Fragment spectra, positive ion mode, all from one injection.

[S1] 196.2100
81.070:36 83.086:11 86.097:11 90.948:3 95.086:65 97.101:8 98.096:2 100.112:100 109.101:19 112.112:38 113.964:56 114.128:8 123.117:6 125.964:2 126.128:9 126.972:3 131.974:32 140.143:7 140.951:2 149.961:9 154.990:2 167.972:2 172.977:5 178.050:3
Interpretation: No formula scored well. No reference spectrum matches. RT = 7.2 min

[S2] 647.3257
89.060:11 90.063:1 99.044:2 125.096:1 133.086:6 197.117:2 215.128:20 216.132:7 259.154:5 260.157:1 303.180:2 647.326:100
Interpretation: Low-mass fragments fit 133.086 C6H13O3+, 125.096 C8H13O+, 99.044 C5H7O2+, 89.060 C4H9O2+. Possible markers: 133.086 (polyethylene glycol unit), 89.060 (polyethylene glycol unit). No formula scored well. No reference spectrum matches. RT = 6.9 min

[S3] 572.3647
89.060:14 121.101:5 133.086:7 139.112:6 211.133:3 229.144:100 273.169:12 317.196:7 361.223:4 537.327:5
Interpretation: [M+NH4]+ of C26H50O12; best candidate, uncertain: O=C(CCCCCCCCC(=O)OCCOCCOCCOCCO)OCCOCCOCCOCCO. (p = 0.67). RT = 7.2 min.
Fragment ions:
- 89.060 = C4H9O2+
- 121.101 = C9H13+
- 133.086 = C6H13O3+
- 139.112 = C9H15O+
- 229.144 = C12H21O4+
- 273.169 = C14H25O5+
- 537.327 = C26H49O11+ (H2O + NH3 lost)
Chance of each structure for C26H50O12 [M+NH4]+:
- O=C(CCCCCCCCC(=O)OCCOCCOCCOCCO)OCCOCCOCCOCCO: 67%
- something else: 33%

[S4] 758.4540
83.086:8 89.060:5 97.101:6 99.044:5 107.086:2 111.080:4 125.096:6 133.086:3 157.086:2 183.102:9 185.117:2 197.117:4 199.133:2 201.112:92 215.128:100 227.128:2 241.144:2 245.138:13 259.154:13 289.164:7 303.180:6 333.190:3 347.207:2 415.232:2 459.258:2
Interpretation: C35H68NO16+; most likely C35H64O16 as [M+NH4]+. No structure assigned. Class: Carboxylic acids and derivatives. (p = 0.88). RT = 8.4 min.
Fragment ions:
- 83.086 = C6H11+
- 89.060 = C4H9O2+
- 97.101 = C7H13+
- 99.044 = C5H7O2+
- 125.096 = C8H13O+
- 183.102 = C10H15O3+
- 197.117 = C11H17O3+
- 201.112 = C10H17O4+
- 215.128 = C11H19O4+
- 245.138 = C12H21O5+
- 259.154 = C13H23O5+
- 289.164 = C14H25O6+
- 303.180 = C15H27O6+
Chance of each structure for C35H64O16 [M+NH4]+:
- O=C(O)CCCCCCCC(=O)OCCOCCOCCOCCOCCOCCOCCOCCOCCOC(=O)CCCCCCC(=O)O (in silico): 15%
- something else: 85%

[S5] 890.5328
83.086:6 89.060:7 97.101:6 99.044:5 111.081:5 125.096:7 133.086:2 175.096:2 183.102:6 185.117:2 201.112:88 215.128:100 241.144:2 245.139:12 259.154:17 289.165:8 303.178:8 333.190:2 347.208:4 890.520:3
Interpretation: Ion formula probably C41H80NO19+. (p = 0.54). RT = 8.5 min.
Fragment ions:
- 83.086 = C6H11+
- 89.060 = C4H9O2+
- 97.101 = C7H13+
- 99.044 = C5H7O2+
- 111.081 = C7H11O+
- 125.096 = C8H13O+
- 183.102 = C10H15O3+
- 201.112 = C10H17O4+
- 215.128 = C11H19O4+
- 245.139 = C12H21O5+
- 259.154 = C13H23O5+
- 289.165 = C14H25O6+
- 347.208 = C17H31O7+
Chance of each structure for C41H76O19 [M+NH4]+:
- O=C(O)CCCCCCCC(=O)OCCOCCOCCOCCOCCOCCOCCOCCOCCOCCOCCOCCOC(=O)CCCCCCC(=O)O (in silico): 13%
- something else: 87%

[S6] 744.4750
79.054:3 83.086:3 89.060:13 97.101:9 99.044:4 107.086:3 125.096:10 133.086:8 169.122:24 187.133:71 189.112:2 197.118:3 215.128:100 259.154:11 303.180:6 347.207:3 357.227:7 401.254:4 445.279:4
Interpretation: Ranked ion formulas (unconfirmed): C35H70NO15+ (score 0.54, explains 97%). If right, neutral C35H66O15, [M+NH4]+. Under C35H70NO15+: fragments: 357.227 C19H33O6+, 303.180 C15H27O6+, 259.154 C13H23O5+, 215.128 C11H19O4+, 187.133 C10H19O3+, 169.122 C10H17O2+, 133.086 C6H13O3+, 125.096 C8H13O+, 99.044 C5H7O2+, 97.101 C7H13+, 89.060 C4H9O2+. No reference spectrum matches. RT = 8.5 min

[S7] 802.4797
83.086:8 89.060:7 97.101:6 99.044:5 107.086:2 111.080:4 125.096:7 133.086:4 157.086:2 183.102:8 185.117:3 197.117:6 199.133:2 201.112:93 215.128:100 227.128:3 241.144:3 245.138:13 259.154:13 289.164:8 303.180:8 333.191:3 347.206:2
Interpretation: C37H72NO17+; most likely C37H68O17 as [M+NH4]+. No structure assigned. Class: Carboxylic acids and derivatives. (p = 0.79). RT = 8.4 min.
Fragment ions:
- 83.086 = C6H11+
- 89.060 = C4H9O2+
- 97.101 = C7H13+
- 99.044 = C5H7O2+
- 111.080 = C7H11O+
- 125.096 = C8H13O+
- 183.102 = C10H15O3+
- 197.117 = C11H17O3+
- 201.112 = C10H17O4+
- 215.128 = C11H19O4+
- 245.138 = C12H21O5+
- 259.154 = C13H23O5+
- 289.164 = C14H25O6+
- 303.180 = C15H27O6+
Chance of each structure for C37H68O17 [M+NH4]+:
- O=C(O)CCCCCCCC(=O)OCCOCCOCCOCCOCCOCCOCCOCCOCCOCCOC(=O)CCCCCCC(=O)O (in silico): 20%
- something else: 80%

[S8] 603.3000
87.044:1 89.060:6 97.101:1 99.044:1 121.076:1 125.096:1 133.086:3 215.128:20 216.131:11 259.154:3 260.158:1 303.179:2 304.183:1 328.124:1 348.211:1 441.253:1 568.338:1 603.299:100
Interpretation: C27H48NaO13+; most likely C27H48O13 as [M+Na]+. No structure assigned. This ion alone may not settle the call. (p = 0.87). RT = 6.8 min.
Fragment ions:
- 89.060 = C4H9O2+
- 97.101 = C7H13+
- 125.096 = C8H13O+
- 133.086 = C6H13O3+
- 215.128 = C11H19O4+
- 259.154 = C13H23O5+
- 303.179 = C13H28NaO6+
- 603.299 = C27H48NaO13+ precursor

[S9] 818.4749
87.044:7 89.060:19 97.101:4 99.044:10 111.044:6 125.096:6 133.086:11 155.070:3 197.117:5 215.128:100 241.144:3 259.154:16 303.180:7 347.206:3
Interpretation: Low-mass fragments fit 133.086 C6H13O3+, 125.096 C8H13O+, 111.044 C6H7O2+, 99.044 C5H7O2+, 89.060 C4H9O2+, 87.044 C4H7O2+. Possible markers: 89.060 (polyethylene glycol unit). No formula scored well. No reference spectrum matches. RT = 6.9 min

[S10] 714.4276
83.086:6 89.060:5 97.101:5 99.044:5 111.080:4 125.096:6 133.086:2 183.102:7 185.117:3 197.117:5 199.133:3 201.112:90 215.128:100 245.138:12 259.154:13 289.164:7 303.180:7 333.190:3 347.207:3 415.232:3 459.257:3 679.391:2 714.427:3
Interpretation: C33H64NO15+; most likely C33H60O15 as [M+NH4]+. No structure assigned. Class: Carboxylic acids and derivatives. (p = 0.80). RT = 8.4 min.
Fragment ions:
- 83.086 = C6H11+
- 89.060 = C4H9O2+
- 97.101 = C7H13+
- 99.044 = C5H7O2+
- 125.096 = C8H13O+
- 183.102 = C10H15O3+
- 197.117 = C11H17O3+
- 201.112 = C10H17O4+
- 215.128 = C11H19O4+
- 245.138 = C12H21O5+
- 259.154 = C13H23O5+
- 289.164 = C14H25O6+
- 303.180 = C15H27O6+
- 714.427 = C33H64NO15+ precursor
Chance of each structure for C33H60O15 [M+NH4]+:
- O=C(O)CCCCCCCC(=O)OCCOCCOCCOCCOCCOCCOCCOCCOC(=O)CCCCCCC(=O)O (in silico): 17%
- something else: 83%

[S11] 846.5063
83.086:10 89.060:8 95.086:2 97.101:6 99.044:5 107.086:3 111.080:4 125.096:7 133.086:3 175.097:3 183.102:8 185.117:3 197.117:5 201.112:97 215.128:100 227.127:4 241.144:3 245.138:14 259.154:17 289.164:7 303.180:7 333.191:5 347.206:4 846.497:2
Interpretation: C39H76NO18+; most likely C39H72O18 as [M+NH4]+. No structure assigned. (p = 0.78). RT = 8.4 min.
Fragment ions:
- 83.086 = C6H11+
- 89.060 = C4H9O2+
- 97.101 = C7H13+
- 99.044 = C5H7O2+
- 111.080 = C7H11O+
- 125.096 = C8H13O+
- 183.102 = C10H15O3+
- 197.117 = C11H17O3+
- 201.112 = C10H17O4+
- 215.128 = C11H19O4+
- 245.138 = C12H21O5+
- 259.154 = C13H23O5+
- 289.164 = C14H25O6+
- 303.180 = C15H27O6+
- 333.191 = C16H29O7+
- 347.206 = C17H31O7+
- 846.497 = C39H76NO18+ precursor
Chance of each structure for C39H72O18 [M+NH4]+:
- O=C(O)CCCCCCCC(=O)OCCOCCOCCOCCOCCOCCOCCOCCOCCOCCOCCOC(=O)CCCCCCC(=O)O (in silico): 22%
- something else: 78%

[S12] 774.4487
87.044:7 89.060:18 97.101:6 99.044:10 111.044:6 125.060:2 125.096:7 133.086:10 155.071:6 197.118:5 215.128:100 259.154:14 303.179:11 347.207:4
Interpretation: Low-mass fragments fit 155.071 C8H11O3+, 133.086 C6H13O3+, 125.096 C8H13O+, 111.044 C6H7O2+, 99.044 C5H7O2+, 97.101 C7H13+, 89.060 C4H9O2+, 87.044 C4H7O2+. Possible markers: 89.060 (polyethylene glycol unit). No formula scored well. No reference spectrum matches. RT = 6.9 min

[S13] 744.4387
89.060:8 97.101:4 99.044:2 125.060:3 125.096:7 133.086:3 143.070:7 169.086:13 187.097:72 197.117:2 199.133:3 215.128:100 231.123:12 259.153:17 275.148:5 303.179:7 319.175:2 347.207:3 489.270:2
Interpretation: [M+NH4]+ of C34H62O16; a weak lead is O=C(CCCCCCC(=O)OCCOCCOCCOC(=O)CCCCCCC(=O)OCCOCCOCCO)OCCOCCOCCO or something close to it. (p = 0.51). RT = 8.0 min.
Fragment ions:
- 89.060 = C4H9O2+
- 97.101 = C7H13+
- 125.096 = C8H13O+
- 143.070 = C7H11O3+
- 169.086 = C9H13O3+
- 187.097 = C9H15O4+
- 215.128 = C11H19O4+
- 231.123 = C11H19O5+
- 259.153 = C13H23O5+
- 303.179 = C15H27O6+

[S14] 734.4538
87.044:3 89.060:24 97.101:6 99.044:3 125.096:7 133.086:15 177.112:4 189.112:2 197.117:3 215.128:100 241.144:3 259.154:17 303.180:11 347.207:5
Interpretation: C33H68NO16+; most likely C33H64O16 as [M+NH4]+. No structure assigned. (p = 0.87). RT = 6.9 min.
Fragment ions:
- 89.060 = C4H9O2+
- 97.101 = C7H13+
- 125.096 = C8H13O+
- 133.086 = C6H13O3+
- 215.128 = C11H19O4+
- 259.154 = C13H23O5+
- 303.180 = C15H27O6+
- 347.207 = C17H31O7+

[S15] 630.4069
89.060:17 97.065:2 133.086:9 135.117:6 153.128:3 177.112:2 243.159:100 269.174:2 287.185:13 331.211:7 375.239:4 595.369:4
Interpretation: C29H60NO13+; most likely C29H56O13 as [M+NH4]+. No structure assigned. (p = 0.88). RT = 7.8 min.
Fragment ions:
- 89.060 = C4H9O2+
- 133.086 = C6H13O3+
- 135.117 = C10H15+
- 243.159 = C13H23O4+
- 287.185 = C15H27O5+
- 331.211 = C17H31O6+
Chance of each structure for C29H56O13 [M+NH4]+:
- O=C(O)CCCCCCCCCC(=O)OCCOCCOCCOCCOCCOCCOCCOCCOCCO (in silico): 9%
- O=C(CCCCCCCCCC(=O)OCCOCCOCCOCCOCCO)OCCOCCOCCOCCO (in silico): 3%
- something else: 88%

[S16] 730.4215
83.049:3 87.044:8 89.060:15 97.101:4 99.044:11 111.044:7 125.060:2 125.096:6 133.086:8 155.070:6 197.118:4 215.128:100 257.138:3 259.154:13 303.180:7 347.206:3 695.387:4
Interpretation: Ranked ion formulas (unconfirmed): C33H64NO16+ (score 0.66, explains 98%). If right, neutral C33H60O16, [M+NH4]+. Under C33H64NO16+: main product ions: 695.387 C33H59O15+, 303.180 C15H27O6+, 259.154 C13H23O5+, 215.128 C11H19O4+, 155.070 C8H11O3+, 133.086 C6H13O3+, 125.096 C8H13O+, 111.044 C6H7O2+, 99.044 C5H7O2+, 97.101 C7H13+, 89.060 C4H9O2+, 87.044 C4H7O2+. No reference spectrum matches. RT = 6.8 min

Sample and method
Source given for the study: environmental samples
MS platform: Q Exactive
Preparation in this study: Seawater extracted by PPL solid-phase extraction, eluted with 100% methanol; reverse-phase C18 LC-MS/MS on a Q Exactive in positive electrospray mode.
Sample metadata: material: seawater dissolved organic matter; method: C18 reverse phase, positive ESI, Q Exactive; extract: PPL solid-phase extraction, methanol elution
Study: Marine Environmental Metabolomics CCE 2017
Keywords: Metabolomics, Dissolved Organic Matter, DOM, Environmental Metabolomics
